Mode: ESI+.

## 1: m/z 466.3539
60.0813/8 C3H10N+
81.0702/11 C6H9+
86.0966/45 C5H12N+
95.0857/10 C7H11+
104.1071/100 C5H14NO+
109.1013/10 C8H13+
121.1014/7
125.0000/24
133.1015/6 C10H13+
135.1168/8 C10H15+
161.1328/6 C12H17+
181.0261/17
184.0734/25 C9H12O4+•
240.0998/10 C12H16O5+•
255.2110/8 C19H27+
283.2421/6
413.3054/23 C27H41O3+ (2 H2O + NH3 lost)
414.3088/8
Annotation?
Tentative composition C27H48NO5+. A better scan would help confirm this. Confidence 0.83. Observed at 5.0 min.

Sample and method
Organism: Mus musculus
Acquired on: Q Exactive
Method: C18 positive mode DDA Q Exactive
Material: feces
Project: Maternal Infant Mouse Antibiotics
Accession: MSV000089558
